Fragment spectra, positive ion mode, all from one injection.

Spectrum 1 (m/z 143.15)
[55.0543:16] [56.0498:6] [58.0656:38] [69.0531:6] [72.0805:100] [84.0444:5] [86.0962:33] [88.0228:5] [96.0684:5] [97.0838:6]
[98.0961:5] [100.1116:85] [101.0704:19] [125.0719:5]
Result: Possibly a dimer of the ion at 72.0805. Eluted at 483 s.

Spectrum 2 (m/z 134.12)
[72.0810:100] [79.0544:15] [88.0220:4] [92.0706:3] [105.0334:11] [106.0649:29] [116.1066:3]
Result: Not annotated. Eluted at 492 s.

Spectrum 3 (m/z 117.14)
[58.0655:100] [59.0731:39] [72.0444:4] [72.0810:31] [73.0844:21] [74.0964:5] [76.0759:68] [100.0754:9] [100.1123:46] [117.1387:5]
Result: Small ions: 100.1123 C6H14N+, 74.0964 C4H12N+, 72.0810 C4H10N+, 58.0655 C3H8N+. Eluted at 589 s.

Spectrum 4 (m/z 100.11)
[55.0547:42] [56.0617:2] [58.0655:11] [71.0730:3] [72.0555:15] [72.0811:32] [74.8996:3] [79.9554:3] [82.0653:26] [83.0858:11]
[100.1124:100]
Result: Unassigned. Eluted at 644 s.

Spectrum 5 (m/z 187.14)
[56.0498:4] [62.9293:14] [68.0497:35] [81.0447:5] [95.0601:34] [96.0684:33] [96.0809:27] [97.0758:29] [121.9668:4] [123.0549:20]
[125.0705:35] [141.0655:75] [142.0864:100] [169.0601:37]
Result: Unknown. Eluted at 459 s.

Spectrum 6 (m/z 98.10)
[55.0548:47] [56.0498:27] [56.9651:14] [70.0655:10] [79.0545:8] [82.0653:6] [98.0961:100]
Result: Not annotated. Eluted at 628 s.

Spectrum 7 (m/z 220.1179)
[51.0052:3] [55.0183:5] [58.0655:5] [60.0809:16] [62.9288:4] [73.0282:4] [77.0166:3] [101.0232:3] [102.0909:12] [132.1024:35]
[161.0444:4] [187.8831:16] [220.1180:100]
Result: Small ions: 132.1024 C6H14NO2+, 101.0232 C4H5O3+, 73.0282 C3H5O2+, 60.0809 C3H10N+, 58.0655 C3H8N+, 55.0183 C3H3O+. Eluted at 642 s.

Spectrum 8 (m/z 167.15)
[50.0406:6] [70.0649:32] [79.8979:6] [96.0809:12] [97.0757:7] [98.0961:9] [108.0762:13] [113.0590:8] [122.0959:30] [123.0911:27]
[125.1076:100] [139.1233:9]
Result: Not annotated. Eluted at 654 s.

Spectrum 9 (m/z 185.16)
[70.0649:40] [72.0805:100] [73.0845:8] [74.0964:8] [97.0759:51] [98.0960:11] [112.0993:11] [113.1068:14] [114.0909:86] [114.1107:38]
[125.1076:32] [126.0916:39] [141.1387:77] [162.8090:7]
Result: Not annotated. Eluted at 634 s.

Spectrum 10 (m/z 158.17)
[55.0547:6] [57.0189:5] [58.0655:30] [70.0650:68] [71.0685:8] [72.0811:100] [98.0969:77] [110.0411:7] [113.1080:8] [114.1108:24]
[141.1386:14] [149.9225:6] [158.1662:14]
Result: Not annotated. Eluted at 631 s.

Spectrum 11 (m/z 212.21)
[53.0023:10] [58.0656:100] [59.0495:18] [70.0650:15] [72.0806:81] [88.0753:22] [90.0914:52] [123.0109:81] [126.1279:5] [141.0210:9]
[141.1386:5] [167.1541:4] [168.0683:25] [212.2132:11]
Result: Small ions: 72.0806 C4H10N+, 70.0650 C4H8N+. Commonly read as 70.0650 (proline immonium), though other structures fit. Eluted at 571 s.

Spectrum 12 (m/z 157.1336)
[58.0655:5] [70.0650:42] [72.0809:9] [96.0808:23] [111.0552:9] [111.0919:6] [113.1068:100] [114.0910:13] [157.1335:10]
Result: Small ions: 114.0910 C6H12NO+, 113.1068 C6H13N2+, 111.0919 C6H11N2+, 96.0808 C6H10N+, 72.0809 C4H10N+, 70.0650 C4H8N+. Commonly read as 70.0650 (proline immonium), though other structures fit. Eluted at 587 s.

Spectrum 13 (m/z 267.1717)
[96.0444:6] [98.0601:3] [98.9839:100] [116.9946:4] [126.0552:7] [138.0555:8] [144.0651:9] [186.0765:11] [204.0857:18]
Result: Small ions: 144.0651 C6H10NO3+, 138.0555 C7H8NO2+, 126.0552 C6H8NO2+, 96.0444 C5H6NO+. Eluted at 618 s.

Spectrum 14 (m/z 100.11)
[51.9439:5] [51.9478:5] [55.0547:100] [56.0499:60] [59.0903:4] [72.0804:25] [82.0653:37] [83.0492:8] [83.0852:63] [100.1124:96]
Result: Small ions: 83.0852 C6H11+, 72.0804 C4H10N+. Eluted at 483 s.

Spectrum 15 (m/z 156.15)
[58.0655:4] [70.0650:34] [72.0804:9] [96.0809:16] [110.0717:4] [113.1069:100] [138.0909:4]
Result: Small ions: 113.1069 C6H13N2+, 96.0809 C6H10N+, 72.0804 C4H10N+, 70.0650 C4H8N+. Commonly read as 70.0650 (proline immonium), though other structures fit. Eluted at 639 s.

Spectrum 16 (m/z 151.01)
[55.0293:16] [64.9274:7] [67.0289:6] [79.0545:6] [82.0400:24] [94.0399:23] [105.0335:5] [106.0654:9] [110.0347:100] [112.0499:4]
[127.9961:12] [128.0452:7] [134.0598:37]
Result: Small ions: 67.0289 C3H3N2+, 55.0293 C2H3N2+. Eluted at 478 s.

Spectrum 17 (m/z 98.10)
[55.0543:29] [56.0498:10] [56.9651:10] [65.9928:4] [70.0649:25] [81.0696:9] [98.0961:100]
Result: No annotation. Eluted at 565 s.

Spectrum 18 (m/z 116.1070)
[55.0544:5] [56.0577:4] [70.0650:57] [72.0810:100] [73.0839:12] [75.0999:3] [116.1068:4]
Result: Small ions: 72.0810 C4H10N+, 70.0650 C4H8N+. Commonly read as 70.0650 (proline immonium), though other structures fit. Eluted at 652 s.

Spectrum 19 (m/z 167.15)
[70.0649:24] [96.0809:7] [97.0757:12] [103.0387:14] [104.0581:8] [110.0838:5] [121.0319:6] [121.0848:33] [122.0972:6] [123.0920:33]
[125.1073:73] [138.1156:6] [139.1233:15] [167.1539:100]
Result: Unassigned. Eluted at 545 s.

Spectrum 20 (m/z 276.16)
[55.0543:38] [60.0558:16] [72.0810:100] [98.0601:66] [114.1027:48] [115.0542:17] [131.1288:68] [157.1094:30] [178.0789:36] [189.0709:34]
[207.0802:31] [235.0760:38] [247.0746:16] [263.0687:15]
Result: Small ions: 131.1288 C5H15N4+, 115.0542 C9H7+, 114.1027 C5H12N3+, 98.0601 C5H8NO+, 72.0810 C4H10N+, 55.0543 C4H7+. Eluted at 556 s.

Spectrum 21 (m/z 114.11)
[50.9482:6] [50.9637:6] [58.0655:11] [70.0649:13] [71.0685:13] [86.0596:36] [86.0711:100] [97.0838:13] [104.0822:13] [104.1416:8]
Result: Unassigned. Eluted at 578 s.

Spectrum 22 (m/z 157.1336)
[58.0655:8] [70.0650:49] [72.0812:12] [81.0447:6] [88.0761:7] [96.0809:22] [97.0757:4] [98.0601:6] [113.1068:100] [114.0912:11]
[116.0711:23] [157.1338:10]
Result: Small ions: 114.0912 C6H12NO+, 113.1068 C6H13N2+, 98.0601 C5H8NO+, 96.0809 C6H10N+, 88.0761 C4H10NO+, 72.0812 C4H10N+, 70.0650 C4H8N+, 58.0655 C3H8N+. Commonly read as 70.0650 (proline immonium), though other structures fit. Eluted at 487 s.

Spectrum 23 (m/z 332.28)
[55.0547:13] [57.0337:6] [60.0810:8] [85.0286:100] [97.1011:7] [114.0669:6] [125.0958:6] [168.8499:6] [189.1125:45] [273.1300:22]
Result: Small ions: 125.0958 C8H13O+, 97.1011 C7H13+, 85.0286 C4H5O2+, 60.0810 C3H10N+, 57.0337 C3H5O+, 55.0547 C4H7+. Commonly read as 85.0286 (the acylcarnitine marker), though other structures fit. Eluted at 525 s.

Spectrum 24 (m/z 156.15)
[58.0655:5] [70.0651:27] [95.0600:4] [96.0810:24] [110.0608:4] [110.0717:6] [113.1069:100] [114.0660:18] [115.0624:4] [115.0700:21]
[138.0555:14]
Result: Small ions: 113.1069 C6H13N2+, 96.0810 C6H10N+, 70.0651 C4H8N+. Commonly read as 70.0651 (proline immonium), though other structures fit. Eluted at 559 s.

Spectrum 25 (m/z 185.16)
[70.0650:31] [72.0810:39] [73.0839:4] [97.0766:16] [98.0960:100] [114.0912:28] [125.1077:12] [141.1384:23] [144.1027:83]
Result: Not annotated. Eluted at 565 s.

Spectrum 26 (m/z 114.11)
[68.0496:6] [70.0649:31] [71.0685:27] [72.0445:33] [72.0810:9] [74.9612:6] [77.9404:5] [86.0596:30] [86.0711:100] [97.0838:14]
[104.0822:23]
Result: No annotation. Eluted at 506 s.

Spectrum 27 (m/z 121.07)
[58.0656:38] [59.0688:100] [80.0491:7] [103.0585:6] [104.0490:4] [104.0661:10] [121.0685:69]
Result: Unknown. Eluted at 584 s.

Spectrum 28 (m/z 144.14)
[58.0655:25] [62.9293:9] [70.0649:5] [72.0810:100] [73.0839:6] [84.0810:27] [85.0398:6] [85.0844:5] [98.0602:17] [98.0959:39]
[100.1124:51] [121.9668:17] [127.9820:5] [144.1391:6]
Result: Small ions: 100.1124 C6H14N+, 84.0810 C5H10N+, 72.0810 C4H10N+, 70.0649 C4H8N+, 58.0655 C3H8N+. Commonly read as 84.0810 (lysine or pipecolate immonium), though other structures fit. Eluted at 525 s.

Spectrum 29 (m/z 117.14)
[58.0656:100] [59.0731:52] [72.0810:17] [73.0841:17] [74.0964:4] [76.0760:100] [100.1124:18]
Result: Possibly a dimer of the ion at 59.0731. Small ions: 100.1124 C6H14N+, 72.0810 C4H10N+, 58.0656 C3H8N+. Eluted at 569 s.

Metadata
Organism or sample type: Homo sapiens
MS platform: Q Exactive
Method: pHILIC, Q Exactive, positive mode MS/MS
Clinical group: resistant hypertension patients
Extract: chloroform/methanol/water (1:3:1)
Material: urine
Smoking: NonSmoker
Title: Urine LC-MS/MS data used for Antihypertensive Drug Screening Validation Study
